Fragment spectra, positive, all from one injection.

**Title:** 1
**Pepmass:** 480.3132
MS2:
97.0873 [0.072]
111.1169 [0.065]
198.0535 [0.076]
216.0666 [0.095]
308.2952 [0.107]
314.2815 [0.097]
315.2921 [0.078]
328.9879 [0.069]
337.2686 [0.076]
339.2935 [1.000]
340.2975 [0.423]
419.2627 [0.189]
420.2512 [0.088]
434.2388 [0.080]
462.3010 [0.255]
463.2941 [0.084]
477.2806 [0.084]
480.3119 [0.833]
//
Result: Tentative composition C27H46NO4S+. The call may need more than this one scan. Confidence 0.66. tR 6.0 min.
Possible structures for C27H45NO4S [M+H]+ (probability): CSCCNC(=O)CCC(C)C1CCC2C3C(=O)CC4CC(O)CCC4(C)C3CC(O)C12C 0.46; not listed 0.54
Peaks: m/z 480.3119 precursor; m/z 462.3010 C27H44NO3S+ (loss of H2O); m/z 419.2627 C25H39O3S+ (loss of C2H7NO); m/z 308.2952 C20H38NO+ (loss of C7H8O3S); m/z 216.0666 C12H10NO3+; m/z 111.1169 C8H15+

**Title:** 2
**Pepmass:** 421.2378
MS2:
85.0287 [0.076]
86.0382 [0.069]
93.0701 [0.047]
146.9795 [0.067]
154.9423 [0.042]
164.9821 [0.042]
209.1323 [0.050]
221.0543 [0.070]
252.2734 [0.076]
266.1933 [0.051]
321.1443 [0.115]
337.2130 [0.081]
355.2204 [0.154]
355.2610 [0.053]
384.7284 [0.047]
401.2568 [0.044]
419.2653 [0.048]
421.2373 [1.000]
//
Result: Tentative composition C25H34NaO4+. This ion alone may not settle the call. tR 6.0 min.

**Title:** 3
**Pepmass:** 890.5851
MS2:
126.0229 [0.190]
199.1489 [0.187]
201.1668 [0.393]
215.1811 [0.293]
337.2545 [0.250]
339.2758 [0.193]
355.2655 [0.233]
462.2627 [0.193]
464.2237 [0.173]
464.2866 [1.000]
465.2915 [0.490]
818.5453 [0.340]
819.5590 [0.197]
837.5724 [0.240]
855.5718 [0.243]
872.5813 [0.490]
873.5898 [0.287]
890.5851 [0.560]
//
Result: Unassigned. tR 6.0 min.

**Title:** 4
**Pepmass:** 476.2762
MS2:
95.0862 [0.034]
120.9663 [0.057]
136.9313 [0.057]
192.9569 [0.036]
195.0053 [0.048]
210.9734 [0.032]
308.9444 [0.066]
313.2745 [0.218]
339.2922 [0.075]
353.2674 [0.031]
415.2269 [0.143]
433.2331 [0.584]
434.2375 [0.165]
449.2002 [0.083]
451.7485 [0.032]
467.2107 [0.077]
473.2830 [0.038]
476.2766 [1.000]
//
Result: Likely the lipid LPE 16:0 (C21H44NO7P, [M+Na]+). Confidence 0.73. tR 5.9 min.
Peaks: m/z 476.2766 precursor; m/z 433.2331 C19H39NaO7P+ (loss of C2H5N); m/z 353.2674 C19H38NaO4+ (loss of C2H6NO3P); m/z 313.2745 C19H37O3+ (loss of C2H7NNaO4P); m/z 95.0862 C7H11+

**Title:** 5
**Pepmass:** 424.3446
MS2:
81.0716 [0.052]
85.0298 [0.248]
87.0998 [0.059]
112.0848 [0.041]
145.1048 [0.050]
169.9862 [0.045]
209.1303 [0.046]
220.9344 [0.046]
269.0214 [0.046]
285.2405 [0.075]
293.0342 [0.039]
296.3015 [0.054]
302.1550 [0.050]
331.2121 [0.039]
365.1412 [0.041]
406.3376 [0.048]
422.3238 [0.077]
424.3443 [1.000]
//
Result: Tentative composition C25H46NO4+. A better scan would help confirm this. tR 5.9 min.

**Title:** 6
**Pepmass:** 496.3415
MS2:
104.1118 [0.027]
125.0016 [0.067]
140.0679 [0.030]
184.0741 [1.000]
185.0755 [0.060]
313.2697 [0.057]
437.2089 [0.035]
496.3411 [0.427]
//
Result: The ion is C24H51NO7P+. A better scan would help confirm this. Confidence 0.97. tR 5.9 min.
Peaks: m/z 496.3411 precursor; m/z 184.0741 C5H15NO4P+

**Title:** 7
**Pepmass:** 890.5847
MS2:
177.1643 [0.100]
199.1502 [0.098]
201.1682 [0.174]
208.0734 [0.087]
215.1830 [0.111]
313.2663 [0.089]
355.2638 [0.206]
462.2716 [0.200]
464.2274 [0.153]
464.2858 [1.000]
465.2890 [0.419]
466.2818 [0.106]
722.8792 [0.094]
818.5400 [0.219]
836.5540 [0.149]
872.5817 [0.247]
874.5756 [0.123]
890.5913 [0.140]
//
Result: Mass differences fit 3 H2O to 836.5540. tR 5.9 min.

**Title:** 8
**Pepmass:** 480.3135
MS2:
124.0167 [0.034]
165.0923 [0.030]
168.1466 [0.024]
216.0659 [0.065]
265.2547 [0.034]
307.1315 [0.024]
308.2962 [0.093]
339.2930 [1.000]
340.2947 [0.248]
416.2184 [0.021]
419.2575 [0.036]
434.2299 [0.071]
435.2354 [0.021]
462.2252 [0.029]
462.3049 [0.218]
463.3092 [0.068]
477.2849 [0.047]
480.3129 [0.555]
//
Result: Mass differences fit H2O to 462.3049, C2H8NO4P to 339.2930. tR 6.0 min.

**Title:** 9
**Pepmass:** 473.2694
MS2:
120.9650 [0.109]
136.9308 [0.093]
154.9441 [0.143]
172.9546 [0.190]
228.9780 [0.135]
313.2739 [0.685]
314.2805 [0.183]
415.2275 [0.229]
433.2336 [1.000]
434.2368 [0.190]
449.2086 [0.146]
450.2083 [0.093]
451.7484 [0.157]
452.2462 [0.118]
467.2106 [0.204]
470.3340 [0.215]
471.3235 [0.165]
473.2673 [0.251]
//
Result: Not annotated. tR 5.9 min.

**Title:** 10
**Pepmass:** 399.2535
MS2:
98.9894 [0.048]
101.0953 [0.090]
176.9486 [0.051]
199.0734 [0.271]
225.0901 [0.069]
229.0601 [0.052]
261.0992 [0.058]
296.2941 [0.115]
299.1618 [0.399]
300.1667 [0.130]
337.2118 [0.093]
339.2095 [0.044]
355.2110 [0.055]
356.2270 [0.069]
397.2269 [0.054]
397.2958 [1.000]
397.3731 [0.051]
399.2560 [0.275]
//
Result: Tentative composition C25H35O4+. A better scan would help confirm this. Much of the strong signal is not assigned to this ion. tR 6.0 min.

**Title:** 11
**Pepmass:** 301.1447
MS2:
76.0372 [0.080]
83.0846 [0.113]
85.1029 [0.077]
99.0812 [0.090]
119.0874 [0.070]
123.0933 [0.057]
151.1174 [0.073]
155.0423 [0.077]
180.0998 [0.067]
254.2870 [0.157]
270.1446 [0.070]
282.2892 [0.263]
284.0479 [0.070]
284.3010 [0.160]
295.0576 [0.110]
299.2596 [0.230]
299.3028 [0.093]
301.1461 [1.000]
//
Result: Small ions: 99.0812 C6H11O+, 83.0846 C6H11+. tR 6.1 min.

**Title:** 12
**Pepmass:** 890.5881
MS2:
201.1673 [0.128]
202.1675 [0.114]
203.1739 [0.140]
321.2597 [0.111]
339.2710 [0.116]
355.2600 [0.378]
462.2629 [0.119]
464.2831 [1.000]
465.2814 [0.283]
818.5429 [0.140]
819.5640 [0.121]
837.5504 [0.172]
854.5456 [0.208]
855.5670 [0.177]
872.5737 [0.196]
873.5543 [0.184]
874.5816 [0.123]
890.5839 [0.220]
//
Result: Unassigned. tR 5.9 min.

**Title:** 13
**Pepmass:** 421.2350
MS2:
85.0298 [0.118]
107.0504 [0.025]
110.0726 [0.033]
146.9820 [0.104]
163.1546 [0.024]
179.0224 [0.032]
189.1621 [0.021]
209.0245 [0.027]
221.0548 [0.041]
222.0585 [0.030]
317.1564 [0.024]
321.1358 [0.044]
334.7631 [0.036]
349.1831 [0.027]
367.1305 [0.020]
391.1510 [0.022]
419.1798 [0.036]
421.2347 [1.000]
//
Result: Tentative composition C18H39NaO7P+. A better scan would help confirm this. tR 5.9 min.

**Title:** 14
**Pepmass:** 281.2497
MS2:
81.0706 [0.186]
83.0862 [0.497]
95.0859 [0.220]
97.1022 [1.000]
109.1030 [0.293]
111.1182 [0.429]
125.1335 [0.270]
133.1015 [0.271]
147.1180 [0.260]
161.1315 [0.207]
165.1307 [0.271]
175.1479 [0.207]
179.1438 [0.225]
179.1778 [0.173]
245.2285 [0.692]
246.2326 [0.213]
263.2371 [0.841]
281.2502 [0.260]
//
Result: Mass differences fit 2 H2O to 245.2285. Small ions: 125.1335 C9H17+, 97.1022 C7H13+, 95.0859 C7H11+, 83.0862 C6H11+, 81.0706 C6H9+. tR 6.0 min.

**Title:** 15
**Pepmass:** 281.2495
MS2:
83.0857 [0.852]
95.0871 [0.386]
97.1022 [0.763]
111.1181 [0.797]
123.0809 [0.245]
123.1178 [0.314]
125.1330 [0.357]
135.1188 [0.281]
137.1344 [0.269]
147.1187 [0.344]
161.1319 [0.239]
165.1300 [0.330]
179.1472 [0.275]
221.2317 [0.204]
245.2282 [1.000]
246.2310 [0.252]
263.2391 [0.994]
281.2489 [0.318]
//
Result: The ion is C18H33O2+. A better scan would help confirm this. tR 6.0 min.

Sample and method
Species: Homo sapiens
Mass spectrometer: impact
Run details: extract: ethanol-water (9:1); method: C18 reverse phase, ESI positive, Maxis Impact HD; time: day 6; material: feces; clinical group: healthy
Dataset: Malawi Legume Study
